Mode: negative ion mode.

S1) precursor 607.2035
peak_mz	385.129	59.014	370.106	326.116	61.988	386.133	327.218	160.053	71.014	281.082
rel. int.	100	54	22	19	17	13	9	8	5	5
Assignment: Tentative composition C29H35O14-. Confidence 0.61. Energy setting: 27.5.
Peak formulas, by exact mass: m/z 385.129 C21H21O7-; m/z 370.106 C20H18O7-•; m/z 326.116 C19H18O5-•; m/z 281.082 C17H13O4-; m/z 71.014 C3H3O2-; m/z 59.014 C2H3O2-

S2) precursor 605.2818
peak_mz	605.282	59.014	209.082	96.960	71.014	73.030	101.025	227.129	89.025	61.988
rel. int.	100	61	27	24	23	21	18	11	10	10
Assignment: By mass alone: 101.025 C4H5O3-, 89.025 C3H5O3-, 73.030 C3H5O2-, 71.014 C3H3O2-, 59.014 C2H3O2-. Energy setting: 27.5.

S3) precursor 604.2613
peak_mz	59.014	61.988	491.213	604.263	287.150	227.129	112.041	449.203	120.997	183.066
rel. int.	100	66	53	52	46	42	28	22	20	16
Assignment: Tentative formulas, best first: C27H42NO14- (score 0.73, explains 92%). Under C27H42NO14-: peaks explained: 491.213 C22H35O12-, 449.203 C20H33O11-, 287.150 C14H23O6-, 227.129 C12H19O4-, 183.066 C9H11O4-, 112.041 C5H6NO2-, 59.014 C2H3O2-. Energy setting: 27.5.

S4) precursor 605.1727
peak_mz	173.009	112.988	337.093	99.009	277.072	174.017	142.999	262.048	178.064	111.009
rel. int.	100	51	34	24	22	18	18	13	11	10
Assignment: Tentative formulas, best first: C25H33O17- (score 0.66, explains 100%). Under C25H33O17-: peaks explained: 337.093 C16H17O8-, 277.072 C14H13O6-, 173.009 C6H5O6-, 142.999 C5H3O5-, 112.988 C4HO4-, 111.009 C5H3O3-, 99.009 C4H3O3-. Energy setting: 27.5.

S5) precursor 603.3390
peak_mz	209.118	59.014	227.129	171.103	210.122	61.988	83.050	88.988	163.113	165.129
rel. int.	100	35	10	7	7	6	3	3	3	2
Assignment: Tentative formulas, best first: C31H47N4O8- (score 0.57, explains 100%). Top candidate: [M-H]- of C31H48N4O8. Under C31H47N4O8-: main product ions: 227.129 C12H19O4-, 209.118 C12H17O3-, 171.103 C9H15O3-, 59.014 C2H3O2-. Energy setting: 27.5.

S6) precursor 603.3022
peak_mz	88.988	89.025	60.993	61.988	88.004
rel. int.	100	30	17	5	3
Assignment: By mass alone: 89.025 C3H5O3-. Tentative formulas, best first: C30H43N4O9- (score 0.32, explains 89%). Energy setting: 27.5.

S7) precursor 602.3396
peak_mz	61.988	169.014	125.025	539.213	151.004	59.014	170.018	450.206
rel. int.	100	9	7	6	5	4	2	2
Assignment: By mass alone: 125.025 C6H5O3-. Energy setting: 27.5.

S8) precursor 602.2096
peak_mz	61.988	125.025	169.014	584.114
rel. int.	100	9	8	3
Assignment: By mass alone: 125.025 C6H5O3-. Energy setting: 27.5.

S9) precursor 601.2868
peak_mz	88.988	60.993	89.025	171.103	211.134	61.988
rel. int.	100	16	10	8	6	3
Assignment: By mass alone: 171.103 C9H15O3-, 89.025 C3H5O3-. Tentative formulas, best first: C30H41N4O9- (score 0.38, explains 93%). Energy setting: 27.5.

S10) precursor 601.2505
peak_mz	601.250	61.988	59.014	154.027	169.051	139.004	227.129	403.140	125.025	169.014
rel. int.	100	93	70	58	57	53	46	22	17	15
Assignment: By mass alone: 169.051 C8H9O4-, 125.025 C6H5O3-, 59.014 C2H3O2-. Tentative formulas, best first: C29H37N4O10- (score 0.37, explains 100%). Energy setting: 27.5.

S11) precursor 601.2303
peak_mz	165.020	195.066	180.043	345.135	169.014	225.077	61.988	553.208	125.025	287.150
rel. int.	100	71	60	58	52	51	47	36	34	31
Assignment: By mass alone: 125.025 C6H5O3-. Energy setting: 27.5.

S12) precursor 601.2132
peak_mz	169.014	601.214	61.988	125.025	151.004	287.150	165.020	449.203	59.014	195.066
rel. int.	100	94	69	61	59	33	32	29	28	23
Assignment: By mass alone: 125.025 C6H5O3-, 59.014 C2H3O2-. Energy setting: 27.5.

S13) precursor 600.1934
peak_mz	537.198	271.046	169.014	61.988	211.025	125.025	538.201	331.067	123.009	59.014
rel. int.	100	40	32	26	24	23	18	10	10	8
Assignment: Tentative composition C26H34NO15-. Confidence 0.64. Energy setting: 27.5.
Peak formulas, by exact mass: m/z 331.067 C13H15O10-; m/z 271.046 C11H11O8-; m/z 211.025 C9H7O6-; m/z 169.014 C7H5O5-; m/z 125.025 C6H5O3-; m/z 59.014 C2H3O2-

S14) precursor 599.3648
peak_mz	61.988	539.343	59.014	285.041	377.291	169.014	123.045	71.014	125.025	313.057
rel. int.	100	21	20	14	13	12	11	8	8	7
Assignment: Tentative formulas, best first: C29H51N4O9- (score 0.73, explains 82%). Under C29H51N4O9-: fragment formulas: 377.291 C20H41O6-, 313.057 C13H13O9-, 285.041 C15H9O6-, 169.014 C7H5O5-, 125.025 C6H5O3-, 123.045 C7H7O2-, 71.014 C3H3O2-, 59.014 C2H3O2-. Energy setting: 27.5.

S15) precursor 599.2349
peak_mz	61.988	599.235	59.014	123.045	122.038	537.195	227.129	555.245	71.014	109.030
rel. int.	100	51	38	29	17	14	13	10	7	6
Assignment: By mass alone: 123.045 C7H7O2-, 109.030 C6H5O2-, 71.014 C3H3O2-, 59.014 C2H3O2-. Tentative formulas, best first: C29H35N4O10- (score 0.38, explains 91%). Energy setting: 27.5.

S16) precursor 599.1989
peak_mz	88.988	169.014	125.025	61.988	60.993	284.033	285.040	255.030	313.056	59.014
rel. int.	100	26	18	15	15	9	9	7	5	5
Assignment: By mass alone: 125.025 C6H5O3-. Tentative formulas, best first: C28H31N4O11- (score 0.17, explains 94%). Energy setting: 27.5.

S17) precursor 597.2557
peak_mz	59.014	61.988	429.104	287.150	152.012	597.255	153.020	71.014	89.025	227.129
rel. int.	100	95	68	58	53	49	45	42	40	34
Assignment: By mass alone: 89.025 C3H5O3-, 71.014 C3H3O2-, 59.014 C2H3O2-. Energy setting: 27.5.

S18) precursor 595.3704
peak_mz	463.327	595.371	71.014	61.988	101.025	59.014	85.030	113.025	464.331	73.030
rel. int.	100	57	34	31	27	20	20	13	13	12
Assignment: Tentative formulas, best first: C30H51N4O8- (score 0.85, explains 95%). Under C30H51N4O8-: fragment formulas: 463.327 C24H47O8-, 113.025 C5H5O3-, 101.025 C4H5O3-, 85.030 C4H5O2-, 73.030 C3H5O2-, 71.014 C3H3O2-, 59.014 C2H3O2-. Energy setting: 27.5.

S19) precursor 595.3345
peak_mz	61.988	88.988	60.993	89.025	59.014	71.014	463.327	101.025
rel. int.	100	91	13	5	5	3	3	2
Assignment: Tentative formulas, best first: C29H47N4O9- (score 0.79, explains 95%). Under C29H47N4O9-: main product ions: 89.025 C3H5O3-, 88.988 C2HO4-, 60.993 CHO3-, 59.014 C2H3O2-. Energy setting: 27.5.

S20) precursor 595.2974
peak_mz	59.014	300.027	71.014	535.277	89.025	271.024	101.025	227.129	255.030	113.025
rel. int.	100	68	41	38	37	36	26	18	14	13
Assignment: Tentative composition C27H47O14-. Confidence 0.68. Energy setting: 27.5.
Peak formulas, by exact mass: m/z 535.277 C25H43O12- (loss of C2H4O2); m/z 300.027 C15H8O7-•; m/z 227.129 C12H19O4-; m/z 113.025 C5H5O3-; m/z 101.025 C4H5O3-; m/z 89.025 C3H5O3-; m/z 71.014 C3H3O2-; m/z 59.014 C2H3O2-

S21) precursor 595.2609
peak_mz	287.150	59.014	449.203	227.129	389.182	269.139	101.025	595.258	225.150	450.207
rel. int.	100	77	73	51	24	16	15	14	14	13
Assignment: Tentative formulas, best first: C26H43O15- (score 0.87, explains 93%). Under C26H43O15-: main product ions: 449.203 C20H33O11-, 389.182 C18H29O9-, 287.150 C14H23O6-, 269.139 C14H21O5-, 227.129 C12H19O4-, 225.150 C13H21O3-, 101.025 C4H5O3-, 59.014 C2H3O2-. Energy setting: 27.5.

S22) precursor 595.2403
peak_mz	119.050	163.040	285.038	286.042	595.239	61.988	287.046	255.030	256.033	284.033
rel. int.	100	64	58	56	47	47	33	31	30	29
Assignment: Tentative formulas, best first: C33H34F3N2O5- (score 0.89, explains 100%). Under C33H34F3N2O5-: fragment formulas: 285.038 C13H8F3O4-, 163.040 C9H7O3-, 119.050 C8H7O-. Energy setting: 27.5.

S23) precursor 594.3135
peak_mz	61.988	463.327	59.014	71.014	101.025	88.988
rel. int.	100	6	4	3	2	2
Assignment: Tentative formulas, best first: C27H48NO13- (score 0.61, explains 95%); C28H52NO8S2- (score 0.25, explains 95%). Energy setting: 27.5.

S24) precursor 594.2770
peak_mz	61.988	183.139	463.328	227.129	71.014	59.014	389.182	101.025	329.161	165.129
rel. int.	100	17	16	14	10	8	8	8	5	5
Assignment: Tentative formulas, best first: C27H48NO9S2- (score 0.60, explains 93%); C26H44NO14- (score 0.39, explains 86%). Under C27H48NO9S2-: assigned ions: 463.328 C24H47O8-, 329.161 C16H25O7-, 227.129 C12H19O4-, 183.139 C11H19O2-, 165.129 C11H17O-, 101.025 C4H5O3-, 71.014 C3H3O2-, 59.014 C2H3O2-. Energy setting: 27.5.

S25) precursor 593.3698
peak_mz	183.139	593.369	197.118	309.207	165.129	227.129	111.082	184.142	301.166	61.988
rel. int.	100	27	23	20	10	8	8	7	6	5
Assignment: Tentative formulas, best first: C33H53O9- (score 0.58, explains 85%). Top candidate: [M-H]- of C33H54O9. Under C33H53O9-: fragment formulas: 309.207 C18H29O4-, 301.166 C15H25O6-, 227.129 C12H19O4-, 197.118 C11H17O3-, 183.139 C11H19O2-, 165.129 C11H17O-, 111.082 C7H11O-. Energy setting: 27.5.

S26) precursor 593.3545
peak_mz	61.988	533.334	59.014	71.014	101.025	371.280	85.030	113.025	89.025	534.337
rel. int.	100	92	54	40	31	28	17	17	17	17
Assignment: Tentative composition C29H53O12-. Confidence 0.63. Energy setting: 27.5.
Peak formulas, by exact mass: m/z 533.334 C27H49O10- (loss of C2H4O2); m/z 371.280 C21H39O5-; m/z 113.025 C5H5O3-; m/z 101.025 C4H5O3-; m/z 89.025 C3H5O3-; m/z 85.030 C4H5O2-; m/z 71.014 C3H3O2-; m/z 59.014 C2H3O2-

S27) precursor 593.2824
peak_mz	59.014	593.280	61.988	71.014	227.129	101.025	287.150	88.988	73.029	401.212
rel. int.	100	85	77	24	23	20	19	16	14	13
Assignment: By mass alone: 101.025 C4H5O3-, 73.029 C3H5O2-, 71.014 C3H3O2-, 59.014 C2H3O2-. Tentative formulas, best first: C28H41N4O10- (score 0.47, explains 100%); C26H46N2O11P- (score 0.18, explains 96%). Energy setting: 27.5.

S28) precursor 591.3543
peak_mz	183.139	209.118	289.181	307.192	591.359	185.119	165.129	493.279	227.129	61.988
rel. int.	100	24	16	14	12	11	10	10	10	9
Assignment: By mass alone: 165.129 C11H17O-. Tentative formulas, best first: C33H51O9- (score 0.36, explains 86%). Energy setting: 27.5.

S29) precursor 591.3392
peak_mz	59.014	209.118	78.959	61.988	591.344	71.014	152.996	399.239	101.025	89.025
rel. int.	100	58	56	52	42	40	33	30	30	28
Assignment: By mass alone: 101.025 C4H5O3-, 89.025 C3H5O3-, 71.014 C3H3O2-, 59.014 C2H3O2-. Energy setting: 27.5.

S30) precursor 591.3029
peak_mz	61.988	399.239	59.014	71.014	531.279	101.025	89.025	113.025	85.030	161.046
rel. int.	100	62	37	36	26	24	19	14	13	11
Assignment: Tentative composition C28H47O13-. Confidence 0.81. Energy setting: 27.5.
Peak formulas, by exact mass: m/z 399.239 C21H35O7-; m/z 161.046 C6H9O5-; m/z 113.025 C5H5O3-; m/z 101.025 C4H5O3-; m/z 89.025 C3H5O3-; m/z 85.030 C4H5O2-; m/z 71.014 C3H3O2-; m/z 59.014 C2H3O2-

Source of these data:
Organism listed for the study: Quercus aliena var. acutiserrata
Instrument: Q Exactive
Dataset: Reference metabolome of Quercus aliena var. acutiserrata, several tissues, redundant spectra removed
